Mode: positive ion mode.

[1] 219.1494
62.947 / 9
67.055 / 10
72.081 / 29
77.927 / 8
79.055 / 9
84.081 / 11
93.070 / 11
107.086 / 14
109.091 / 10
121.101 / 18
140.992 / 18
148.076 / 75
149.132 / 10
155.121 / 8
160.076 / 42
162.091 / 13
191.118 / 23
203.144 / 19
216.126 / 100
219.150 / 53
Ion C13H19N2O+, likely [M+H]+ of C13H18N2O; structure open. The spectrum may be mixed. Retention 0.5 min. CE 40.
Fragment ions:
  67.055 C5H7+
  72.081 C4H10N+
  79.055 C6H7+
  84.081 C5H10N+
  93.070 C7H9+
  107.086 C8H11+
  121.101 C9H13+ (loss of C4H6N2O)
  148.076 C9H10NO+ (loss of C4H9N)
  149.132 C11H17+ (loss of C2H2N2O)
  160.076 C10H10NO+ (loss of C3H9N)
  162.091 C10H12NO+ (loss of C3H7N)
  191.118 C11H15N2O+ (loss of C2H4)
  219.150 precursor

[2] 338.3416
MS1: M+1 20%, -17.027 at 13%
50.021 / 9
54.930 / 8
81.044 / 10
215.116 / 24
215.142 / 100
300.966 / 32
Composition C22H44NO+; not identified further. This scan alone may not settle the call. Some main peaks are unassigned, so the spectrum may be mixed. Retention 0.5 min. CE 40.

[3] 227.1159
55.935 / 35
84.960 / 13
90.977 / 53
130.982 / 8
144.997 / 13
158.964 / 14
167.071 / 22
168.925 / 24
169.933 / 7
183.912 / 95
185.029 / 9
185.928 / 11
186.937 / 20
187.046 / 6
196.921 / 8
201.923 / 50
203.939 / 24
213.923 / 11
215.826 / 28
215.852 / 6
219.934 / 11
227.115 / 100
Likely inorganic or metal-containing ion. This scan alone may not settle the call. The spectrum may be mixed. Retention 0.6 min. CE 40.

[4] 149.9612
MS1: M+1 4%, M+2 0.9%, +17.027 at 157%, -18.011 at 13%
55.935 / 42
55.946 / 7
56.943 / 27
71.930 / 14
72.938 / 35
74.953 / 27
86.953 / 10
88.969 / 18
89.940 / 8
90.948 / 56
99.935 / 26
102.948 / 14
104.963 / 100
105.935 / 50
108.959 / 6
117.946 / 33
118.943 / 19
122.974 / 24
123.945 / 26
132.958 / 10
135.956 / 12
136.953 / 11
Likely inorganic or metal-containing ion. Retention 0.6 min. CE 40.

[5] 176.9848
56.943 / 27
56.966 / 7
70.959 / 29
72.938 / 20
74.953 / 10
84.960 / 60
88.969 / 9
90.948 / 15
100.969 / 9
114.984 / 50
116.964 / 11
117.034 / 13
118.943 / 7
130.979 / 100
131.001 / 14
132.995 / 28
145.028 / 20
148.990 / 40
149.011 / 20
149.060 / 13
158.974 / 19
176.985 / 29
Likely inorganic or metal-containing ion. The spectrum may be mixed. Retention 0.6 min. CE 40.

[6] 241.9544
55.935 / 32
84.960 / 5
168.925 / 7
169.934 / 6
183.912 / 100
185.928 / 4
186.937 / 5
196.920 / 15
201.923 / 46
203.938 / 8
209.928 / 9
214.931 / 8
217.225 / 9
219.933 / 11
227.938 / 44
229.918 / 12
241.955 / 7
Likely inorganic or metal-containing ion. Retention 0.6 min. CE 40.

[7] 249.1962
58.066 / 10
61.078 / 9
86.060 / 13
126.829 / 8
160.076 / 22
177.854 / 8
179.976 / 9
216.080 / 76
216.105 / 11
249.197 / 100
Best ion formula, uncertain: C15H25N2O+. This scan alone may not settle the call. The spectrum may be mixed. Retention 0.5 min. CE 40.

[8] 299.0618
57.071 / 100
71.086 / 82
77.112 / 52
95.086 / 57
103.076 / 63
Best ion formula, uncertain: C12H16N2O3PS+. The spectrum may be mixed. Retention 0.5 min. CE 40.
Fragment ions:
  57.071 C4H9+
  71.086 C5H11+
  95.086 C7H11+

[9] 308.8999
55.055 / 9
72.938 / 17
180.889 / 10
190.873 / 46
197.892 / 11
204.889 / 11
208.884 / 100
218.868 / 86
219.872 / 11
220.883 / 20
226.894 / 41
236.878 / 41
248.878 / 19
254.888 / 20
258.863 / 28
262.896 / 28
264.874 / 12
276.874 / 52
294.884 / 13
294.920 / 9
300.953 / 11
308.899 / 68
Likely inorganic or metal-containing ion. The spectrum may be mixed. Retention 0.6 min. CE 40.

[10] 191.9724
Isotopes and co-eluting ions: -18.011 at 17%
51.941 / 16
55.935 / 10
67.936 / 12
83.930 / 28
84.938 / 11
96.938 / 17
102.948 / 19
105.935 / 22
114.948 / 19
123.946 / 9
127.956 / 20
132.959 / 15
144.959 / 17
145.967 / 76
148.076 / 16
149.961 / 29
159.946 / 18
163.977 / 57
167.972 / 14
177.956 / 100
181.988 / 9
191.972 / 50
Likely inorganic or metal-containing ion. Retention 0.6 min. CE 40.

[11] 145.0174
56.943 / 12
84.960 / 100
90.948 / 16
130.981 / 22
Likely inorganic or metal-containing ion. The spectrum may be mixed. Retention 0.6 min. CE 40.

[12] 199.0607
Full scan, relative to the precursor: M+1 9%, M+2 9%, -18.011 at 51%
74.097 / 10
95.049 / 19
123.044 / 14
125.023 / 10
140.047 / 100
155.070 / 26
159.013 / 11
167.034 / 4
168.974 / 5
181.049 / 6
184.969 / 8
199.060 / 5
[M+H]+ of C9H10O5, probably Syringic acid, COc1cc(C(=O)O)cc(OC)c1O. Class: Benzene and substituted derivatives. Retention 0.6 min. CE 40.
Chance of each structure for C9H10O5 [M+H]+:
  Syringic acid, COc1cc(C(=O)O)cc(OC)c1O, p=79%
  other, p=21%
Fragment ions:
  95.049 C6H7O+
  123.044 C7H7O2+ (loss of C2H4O3)
  125.023 C6H5O3+ (loss of C3H6O2)
  140.047 C7H8O3+•
  155.070 C8H11O3+ (loss of CO2)
  167.034 C8H7O4+ (loss of CH4O)
  181.049 C9H9O4+ (loss of H2O)
  199.060 precursor

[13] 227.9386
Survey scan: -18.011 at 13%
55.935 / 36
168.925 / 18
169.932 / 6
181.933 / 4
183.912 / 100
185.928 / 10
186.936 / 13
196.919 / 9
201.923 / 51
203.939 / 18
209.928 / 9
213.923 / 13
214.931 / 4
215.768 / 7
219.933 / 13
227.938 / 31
Likely inorganic or metal-containing ion. Retention 0.6 min. CE 40.

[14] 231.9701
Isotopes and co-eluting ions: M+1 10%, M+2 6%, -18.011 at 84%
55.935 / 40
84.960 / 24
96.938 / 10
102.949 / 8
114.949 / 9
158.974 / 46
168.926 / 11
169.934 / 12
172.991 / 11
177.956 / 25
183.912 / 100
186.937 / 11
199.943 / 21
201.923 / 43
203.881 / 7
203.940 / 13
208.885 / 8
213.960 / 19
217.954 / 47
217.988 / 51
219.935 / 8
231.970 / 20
Likely inorganic or metal-containing ion. Retention 0.6 min. CE 40.

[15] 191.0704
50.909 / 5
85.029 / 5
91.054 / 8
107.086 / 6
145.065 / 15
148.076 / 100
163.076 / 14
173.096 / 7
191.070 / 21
Best ion formula, uncertain: C11H11O3+. Another ion of the same compound would help confirm this. The spectrum may be mixed. Retention 0.5 min. CE 40.

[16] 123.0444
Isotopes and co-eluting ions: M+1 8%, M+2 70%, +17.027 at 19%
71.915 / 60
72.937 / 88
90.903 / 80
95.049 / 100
Best ion formula, uncertain: C7H7O2+. Some main peaks are unassigned, so the spectrum may be mixed. Retention 0.6 min. CE 40.

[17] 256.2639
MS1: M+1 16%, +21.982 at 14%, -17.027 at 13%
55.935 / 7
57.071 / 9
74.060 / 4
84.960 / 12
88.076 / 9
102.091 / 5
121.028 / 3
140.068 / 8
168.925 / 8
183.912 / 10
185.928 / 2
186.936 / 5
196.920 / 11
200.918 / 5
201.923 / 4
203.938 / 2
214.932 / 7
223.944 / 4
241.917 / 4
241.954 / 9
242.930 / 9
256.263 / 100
Best ion formula, uncertain: C16H34NO+. Retention 0.6 min. CE 40.

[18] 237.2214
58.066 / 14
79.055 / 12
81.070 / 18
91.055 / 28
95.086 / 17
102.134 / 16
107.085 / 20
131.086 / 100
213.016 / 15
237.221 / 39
Best ion formula, uncertain: C16H29O+. This scan alone may not settle the call. The spectrum may be mixed. Retention 0.5 min. CE 40.

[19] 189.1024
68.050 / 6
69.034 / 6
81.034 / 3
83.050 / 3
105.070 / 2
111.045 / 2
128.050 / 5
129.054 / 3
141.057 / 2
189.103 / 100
Best ion formula, uncertain: C11H13N2O+. Possibly formed in the source. The spectrum may be mixed. Retention 0.5 min. CE 40.
Fragment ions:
  68.050 C4H6N+
  69.034 C4H5O+
  81.034 C5H5O+
  83.050 C5H7O+
  105.070 C8H9+ (loss of C3H4N2O)
  128.050 C9H6N+ (loss of C2H7NO)
  141.057 C10H7N+•
  189.103 precursor

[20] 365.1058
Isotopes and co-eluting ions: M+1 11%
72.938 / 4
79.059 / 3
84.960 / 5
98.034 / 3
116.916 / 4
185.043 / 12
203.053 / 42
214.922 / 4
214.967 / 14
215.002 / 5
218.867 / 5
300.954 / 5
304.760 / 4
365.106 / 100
Ion C12H22NaO11+, likely [M+Na]+ of C12H22O11; structure open. Retention 0.6 min. CE 40.
Fragment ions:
  185.043 C6H10NaO5+
  203.053 C6H12NaO6+
  214.967 C3H3O11+
  365.106 precursor

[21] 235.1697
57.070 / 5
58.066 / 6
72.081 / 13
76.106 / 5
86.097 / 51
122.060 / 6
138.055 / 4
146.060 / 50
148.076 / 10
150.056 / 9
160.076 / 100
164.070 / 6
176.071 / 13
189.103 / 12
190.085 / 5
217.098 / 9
Fragments with one fitting formula: 86.097 C5H12N+, 72.081 C4H10N+, 58.066 C3H8N+, 57.070 C4H9+. The spectrum may be mixed. Retention 0.5 min. CE 40.

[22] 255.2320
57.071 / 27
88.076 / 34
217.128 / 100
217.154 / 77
Composition C16H31O2+; not identified further. This scan alone may not settle the call. Some main peaks are unassigned, so the spectrum may be mixed. The spectrum may be mixed. Retention 0.5 min. CE 40.

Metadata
Source: Triticum aestivum
Instrument: Thermo Q Exactive HF-X Orbitrap
Material: grain
Strain: Zhoumai 22
Method: positive polarity, C18
Extract: 80% methanol
This injection: chromatography: Reversed phase; Thermo Hypersil GOLD C18 (100 x 2.1mm, 1.9um); sample source: wheat grains
Data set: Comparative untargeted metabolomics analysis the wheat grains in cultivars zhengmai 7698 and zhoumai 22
